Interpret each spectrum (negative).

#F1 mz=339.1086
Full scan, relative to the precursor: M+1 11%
strong (>30%): 71.0126 [C3H3O2-] 133.0129 [C4H5O5-] 179.1073 [C11H15O2-]
medium (5-30%): 115.0026 [C4H3O4-] 135.1167 [C10H15-] 223.0610 223.0975
weak (<5%): 289.9194
Annotation: C16H19O8-; most likely C16H20O8 as [M-H]-. No structure assigned. Retention time: 410 s. Energy setting: 30.

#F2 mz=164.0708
strong (>30%): 147.0442 [C9H7O2-] 164.0710 [C9H10NO2- precursor]
medium (5-30%): 72.0078 [C2H2NO2-]
Annotation: C9H10NO2-; most likely C9H11NO2 as [M-H]-. No structure assigned. Retention time: 412 s. Energy setting: 30.
Candidates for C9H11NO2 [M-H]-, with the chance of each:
  Phenylalanine, NC(Cc1ccccc1)C(=O)O (0.10)
  other (0.90)

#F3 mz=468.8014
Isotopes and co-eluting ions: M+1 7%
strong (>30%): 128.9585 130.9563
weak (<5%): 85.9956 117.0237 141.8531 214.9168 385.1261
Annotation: Likely inorganic or metal-containing ion. A better scan would help confirm this. Retention time: 412 s. Energy setting: 30.

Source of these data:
Organism or sample type: Arabidopsis thaliana
MS platform: Thermo Q Exactive HF hybrid Orbitrap
Run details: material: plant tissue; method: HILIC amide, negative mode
Title: Arabidopsis Nit1 knockout metabolomics
Repository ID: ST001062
